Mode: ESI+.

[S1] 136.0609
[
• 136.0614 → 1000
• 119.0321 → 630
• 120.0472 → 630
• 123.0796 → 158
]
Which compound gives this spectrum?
Ion formula probably C4H10NO4+. RT = 2.0 min

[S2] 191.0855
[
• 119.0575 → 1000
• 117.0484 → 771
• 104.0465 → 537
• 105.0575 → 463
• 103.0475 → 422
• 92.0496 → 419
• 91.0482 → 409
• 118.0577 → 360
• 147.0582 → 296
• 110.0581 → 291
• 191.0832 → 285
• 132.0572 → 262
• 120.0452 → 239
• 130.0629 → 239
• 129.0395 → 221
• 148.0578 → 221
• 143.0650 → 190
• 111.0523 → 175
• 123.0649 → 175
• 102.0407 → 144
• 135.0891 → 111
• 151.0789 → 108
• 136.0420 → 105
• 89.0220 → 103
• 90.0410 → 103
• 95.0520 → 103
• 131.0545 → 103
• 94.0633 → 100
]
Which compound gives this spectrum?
Ion formula probably C7H15N2O2S+. The call may need more than this one scan. Some main peaks are unassigned, so the spectrum may be mixed. RT = 2.1 min

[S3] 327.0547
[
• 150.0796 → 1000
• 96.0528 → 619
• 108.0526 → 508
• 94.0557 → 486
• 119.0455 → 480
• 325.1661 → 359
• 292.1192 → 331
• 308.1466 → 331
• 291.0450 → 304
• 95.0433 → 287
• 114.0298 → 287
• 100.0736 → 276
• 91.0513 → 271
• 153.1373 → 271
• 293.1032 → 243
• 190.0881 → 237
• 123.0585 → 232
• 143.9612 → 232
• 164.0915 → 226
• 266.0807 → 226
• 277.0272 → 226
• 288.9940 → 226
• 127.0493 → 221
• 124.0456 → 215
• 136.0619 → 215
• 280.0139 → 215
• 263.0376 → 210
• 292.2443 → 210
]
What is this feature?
Losses from the precursor: CH2O2 + H2O to 263.0376. No formula scored well. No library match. RT = 2.2 min

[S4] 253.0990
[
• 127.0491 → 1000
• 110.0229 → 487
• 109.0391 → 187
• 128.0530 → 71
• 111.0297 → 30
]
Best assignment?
Formula candidates: C12H17N2O2S+, score 0.39; C15H13N2O2+, score 0.19. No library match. RT = 3.0 min

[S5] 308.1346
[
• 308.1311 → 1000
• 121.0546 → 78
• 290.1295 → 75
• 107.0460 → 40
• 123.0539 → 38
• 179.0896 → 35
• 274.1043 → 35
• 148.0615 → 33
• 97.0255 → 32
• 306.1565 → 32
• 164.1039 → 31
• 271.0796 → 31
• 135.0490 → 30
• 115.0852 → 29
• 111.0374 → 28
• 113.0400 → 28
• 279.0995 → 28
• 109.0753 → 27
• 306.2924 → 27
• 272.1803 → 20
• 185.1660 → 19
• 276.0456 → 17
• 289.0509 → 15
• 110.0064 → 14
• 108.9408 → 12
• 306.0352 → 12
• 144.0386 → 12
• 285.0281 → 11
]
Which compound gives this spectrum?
Losses from the precursor: C5H7NO3 to 179.0896. Small ions: 115.0852 C5H11N2O+. No formula scored well. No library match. RT = 3.6 min

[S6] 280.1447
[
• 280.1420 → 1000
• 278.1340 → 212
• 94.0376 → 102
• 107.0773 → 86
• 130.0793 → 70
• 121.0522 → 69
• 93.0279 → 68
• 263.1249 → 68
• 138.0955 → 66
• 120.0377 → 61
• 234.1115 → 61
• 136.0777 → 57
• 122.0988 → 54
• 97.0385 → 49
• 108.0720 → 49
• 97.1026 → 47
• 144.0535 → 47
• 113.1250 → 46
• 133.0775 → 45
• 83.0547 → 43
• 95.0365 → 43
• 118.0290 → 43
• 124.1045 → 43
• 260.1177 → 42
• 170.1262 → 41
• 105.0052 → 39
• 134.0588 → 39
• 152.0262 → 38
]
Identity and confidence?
Small ions: 97.1026 C7H13+. No formula scored well. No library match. RT = 3.9 min

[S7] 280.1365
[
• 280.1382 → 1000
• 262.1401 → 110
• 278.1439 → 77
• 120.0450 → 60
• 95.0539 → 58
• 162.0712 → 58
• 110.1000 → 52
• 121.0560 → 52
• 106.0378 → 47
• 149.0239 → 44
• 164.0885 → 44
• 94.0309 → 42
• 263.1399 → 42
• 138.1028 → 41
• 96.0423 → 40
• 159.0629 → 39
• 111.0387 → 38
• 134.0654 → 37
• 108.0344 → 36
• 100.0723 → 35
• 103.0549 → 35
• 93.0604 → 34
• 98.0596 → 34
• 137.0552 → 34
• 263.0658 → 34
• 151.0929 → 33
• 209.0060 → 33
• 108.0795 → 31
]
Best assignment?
Losses from the precursor: C5H7NO3 to 151.0929, C6H12O6 to 100.0723. No formula scored well. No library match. RT = 4.0 min

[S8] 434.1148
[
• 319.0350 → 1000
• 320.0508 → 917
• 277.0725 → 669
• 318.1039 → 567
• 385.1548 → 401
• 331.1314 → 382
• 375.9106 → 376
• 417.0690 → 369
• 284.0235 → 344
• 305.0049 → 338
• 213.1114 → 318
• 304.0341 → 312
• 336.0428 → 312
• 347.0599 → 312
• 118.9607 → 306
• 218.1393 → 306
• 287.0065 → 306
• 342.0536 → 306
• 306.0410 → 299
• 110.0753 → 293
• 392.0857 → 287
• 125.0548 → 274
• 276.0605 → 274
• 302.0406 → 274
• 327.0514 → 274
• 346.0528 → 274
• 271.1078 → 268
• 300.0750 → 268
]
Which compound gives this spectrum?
Formula candidates: C21H19F3N3O2S+, score 0.59. The first would be C21H18F3N3O2S as [M+H]+. Under C21H19F3N3O2S+: fragments: 346.0528 C18H11F3NOS+, 336.0428 C15H9F3N3OS+, 331.1314 C20H18F3O+, 118.9607 C3FO2S+, 110.0753 C4H10F2N+. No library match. RT = 4.2 min

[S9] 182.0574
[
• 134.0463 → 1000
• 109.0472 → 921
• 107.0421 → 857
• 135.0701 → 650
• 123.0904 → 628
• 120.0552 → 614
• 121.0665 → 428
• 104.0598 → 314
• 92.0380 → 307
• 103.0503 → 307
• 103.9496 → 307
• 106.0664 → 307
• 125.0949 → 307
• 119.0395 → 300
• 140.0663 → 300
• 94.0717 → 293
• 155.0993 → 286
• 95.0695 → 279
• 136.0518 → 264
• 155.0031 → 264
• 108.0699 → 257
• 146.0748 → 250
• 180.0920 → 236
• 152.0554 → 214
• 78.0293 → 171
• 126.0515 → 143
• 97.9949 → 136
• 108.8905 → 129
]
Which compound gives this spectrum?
Losses from the precursor: CH2O2 to 136.0518. Small ions: 109.0472 C3H9O4+. No formula scored well. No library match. RT = 4.4 min

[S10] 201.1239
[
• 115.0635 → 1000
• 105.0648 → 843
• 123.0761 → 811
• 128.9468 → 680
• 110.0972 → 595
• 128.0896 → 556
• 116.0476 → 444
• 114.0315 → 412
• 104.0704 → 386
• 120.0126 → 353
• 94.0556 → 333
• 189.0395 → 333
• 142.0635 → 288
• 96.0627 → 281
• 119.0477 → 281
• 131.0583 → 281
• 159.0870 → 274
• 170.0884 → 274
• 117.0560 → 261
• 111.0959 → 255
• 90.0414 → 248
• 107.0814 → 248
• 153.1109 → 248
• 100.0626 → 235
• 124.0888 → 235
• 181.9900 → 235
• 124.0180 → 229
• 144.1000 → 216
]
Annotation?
Losses from the precursor: C6H6 to 123.0761. Small ions: 110.0972 C7H12N+, 104.0704 C4H10NO2+. Formula candidates: C9H17N2O3+, score 0.27. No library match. RT = 4.4 min

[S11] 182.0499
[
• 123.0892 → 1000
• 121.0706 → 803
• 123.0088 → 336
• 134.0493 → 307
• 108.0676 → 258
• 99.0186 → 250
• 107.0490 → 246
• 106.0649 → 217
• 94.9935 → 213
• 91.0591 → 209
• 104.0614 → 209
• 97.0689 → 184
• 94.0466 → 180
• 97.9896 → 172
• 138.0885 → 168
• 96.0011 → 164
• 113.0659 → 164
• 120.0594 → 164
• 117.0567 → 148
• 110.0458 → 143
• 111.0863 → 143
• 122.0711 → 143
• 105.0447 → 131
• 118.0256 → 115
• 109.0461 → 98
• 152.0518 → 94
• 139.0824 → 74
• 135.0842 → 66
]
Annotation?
Ion formula probably C6H8N5S+. Some main peaks are unassigned, so the spectrum may be mixed. RT = 4.5 min

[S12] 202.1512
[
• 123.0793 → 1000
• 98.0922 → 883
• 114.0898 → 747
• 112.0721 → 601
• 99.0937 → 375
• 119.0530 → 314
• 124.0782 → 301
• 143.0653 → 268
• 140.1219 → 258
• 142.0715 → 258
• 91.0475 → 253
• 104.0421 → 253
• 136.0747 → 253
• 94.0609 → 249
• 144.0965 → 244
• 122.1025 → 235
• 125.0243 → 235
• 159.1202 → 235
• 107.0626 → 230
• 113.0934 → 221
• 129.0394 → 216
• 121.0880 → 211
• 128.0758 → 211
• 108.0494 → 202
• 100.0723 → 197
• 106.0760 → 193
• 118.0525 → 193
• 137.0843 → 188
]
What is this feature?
No formula scored well. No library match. RT = 4.6 min

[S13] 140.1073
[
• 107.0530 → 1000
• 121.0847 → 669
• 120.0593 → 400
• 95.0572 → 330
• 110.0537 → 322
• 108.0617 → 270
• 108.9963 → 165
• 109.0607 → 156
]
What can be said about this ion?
Ion formula probably C8H14NO+. Some main peaks are unassigned, so the spectrum may be mixed. RT = 4.7 min

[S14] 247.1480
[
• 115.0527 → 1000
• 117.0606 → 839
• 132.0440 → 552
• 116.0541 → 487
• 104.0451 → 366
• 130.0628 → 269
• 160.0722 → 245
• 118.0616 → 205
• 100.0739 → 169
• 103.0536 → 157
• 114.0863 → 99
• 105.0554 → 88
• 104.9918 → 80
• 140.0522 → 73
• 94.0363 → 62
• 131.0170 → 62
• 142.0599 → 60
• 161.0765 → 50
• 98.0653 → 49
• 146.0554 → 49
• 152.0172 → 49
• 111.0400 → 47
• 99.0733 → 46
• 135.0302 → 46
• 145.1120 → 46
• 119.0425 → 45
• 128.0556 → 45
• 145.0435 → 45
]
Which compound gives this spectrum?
Formula candidates: C11H23N2O2S+, score 0.82. The first would be C11H22N2O2S as [M+H]+. Under C11H23N2O2S+: fragments: 145.0435 C5H9N2OS+, 131.0170 C5H7O2S+, 130.0628 C9H8N+, 115.0527 C9H7+, 103.0536 C8H7+, 100.0739 C5H10NO+. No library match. RT = 4.7 min

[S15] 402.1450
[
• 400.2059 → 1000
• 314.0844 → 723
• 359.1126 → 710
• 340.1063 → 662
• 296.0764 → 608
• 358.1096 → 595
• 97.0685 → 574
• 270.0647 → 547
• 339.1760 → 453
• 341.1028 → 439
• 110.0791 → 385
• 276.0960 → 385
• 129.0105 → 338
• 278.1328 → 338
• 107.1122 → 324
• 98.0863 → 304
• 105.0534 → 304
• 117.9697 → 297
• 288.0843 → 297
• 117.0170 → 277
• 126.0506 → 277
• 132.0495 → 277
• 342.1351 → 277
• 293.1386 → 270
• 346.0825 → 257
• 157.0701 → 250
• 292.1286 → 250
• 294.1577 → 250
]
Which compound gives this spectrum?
Losses from the precursor: C4H8 to 346.0825. Small ions: 105.0534 C4H9O3+. No formula scored well. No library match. RT = 4.8 min

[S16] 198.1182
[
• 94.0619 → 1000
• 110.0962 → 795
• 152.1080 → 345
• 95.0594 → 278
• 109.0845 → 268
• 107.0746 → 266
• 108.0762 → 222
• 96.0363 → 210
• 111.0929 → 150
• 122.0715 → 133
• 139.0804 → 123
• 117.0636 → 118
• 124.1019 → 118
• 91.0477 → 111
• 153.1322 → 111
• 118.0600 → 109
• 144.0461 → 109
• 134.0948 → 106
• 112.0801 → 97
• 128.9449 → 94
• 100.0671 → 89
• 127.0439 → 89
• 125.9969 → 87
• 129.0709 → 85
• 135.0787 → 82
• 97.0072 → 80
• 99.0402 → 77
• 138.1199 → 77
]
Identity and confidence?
Small ions: 117.0636 C4H9N2O2+. No formula scored well. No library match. RT = 4.8 min

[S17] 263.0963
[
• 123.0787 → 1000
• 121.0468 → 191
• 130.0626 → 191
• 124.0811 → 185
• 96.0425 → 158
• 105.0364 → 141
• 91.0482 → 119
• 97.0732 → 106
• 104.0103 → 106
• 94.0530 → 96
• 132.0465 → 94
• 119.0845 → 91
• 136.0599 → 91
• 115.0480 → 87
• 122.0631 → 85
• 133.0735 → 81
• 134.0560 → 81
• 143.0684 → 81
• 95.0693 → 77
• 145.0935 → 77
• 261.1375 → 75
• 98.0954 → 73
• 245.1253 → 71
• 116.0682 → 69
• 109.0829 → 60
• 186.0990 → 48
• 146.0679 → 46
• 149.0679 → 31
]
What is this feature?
Small ions: 116.0682 C5H10NO2+, 115.0480 C4H7N2O2+, 98.0954 C6H12N+. No formula scored well. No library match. RT = 4.9 min

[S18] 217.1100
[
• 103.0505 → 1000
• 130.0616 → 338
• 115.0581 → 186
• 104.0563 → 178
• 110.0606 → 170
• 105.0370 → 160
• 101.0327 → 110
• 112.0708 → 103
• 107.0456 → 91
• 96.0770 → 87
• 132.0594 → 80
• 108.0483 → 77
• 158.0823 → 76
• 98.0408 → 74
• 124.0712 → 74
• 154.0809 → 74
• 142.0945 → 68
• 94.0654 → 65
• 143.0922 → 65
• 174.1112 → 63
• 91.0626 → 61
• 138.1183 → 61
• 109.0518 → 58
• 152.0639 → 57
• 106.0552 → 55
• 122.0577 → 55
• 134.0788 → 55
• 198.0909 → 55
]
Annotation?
Small ions: 94.0654 C6H8N+. No formula scored well. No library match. RT = 5.0 min

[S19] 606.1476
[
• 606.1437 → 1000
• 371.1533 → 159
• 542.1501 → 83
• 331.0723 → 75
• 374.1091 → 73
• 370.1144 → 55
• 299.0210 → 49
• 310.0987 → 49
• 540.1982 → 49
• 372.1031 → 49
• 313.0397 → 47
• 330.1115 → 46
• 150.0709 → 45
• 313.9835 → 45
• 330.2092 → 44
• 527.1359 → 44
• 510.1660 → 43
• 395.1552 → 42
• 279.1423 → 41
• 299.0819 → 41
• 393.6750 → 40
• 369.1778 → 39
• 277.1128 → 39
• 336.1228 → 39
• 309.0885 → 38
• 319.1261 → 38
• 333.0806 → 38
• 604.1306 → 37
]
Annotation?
Formula candidates: C24H32NO15S+, score 0.33. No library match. RT = 5.1 min

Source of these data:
Sample origin: Bacillus
MS platform: micrOTOF-Q II
Study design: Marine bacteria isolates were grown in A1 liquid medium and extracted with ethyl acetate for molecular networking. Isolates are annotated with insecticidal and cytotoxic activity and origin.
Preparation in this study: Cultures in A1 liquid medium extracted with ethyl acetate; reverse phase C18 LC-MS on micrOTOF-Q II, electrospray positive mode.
Extract: ethyl acetate
Insecticidal activity class: C
Method: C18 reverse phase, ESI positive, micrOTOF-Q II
Setting: marine, Antarctica
Material: bacterial culture extract
Medium: A1 liquid medium
Title: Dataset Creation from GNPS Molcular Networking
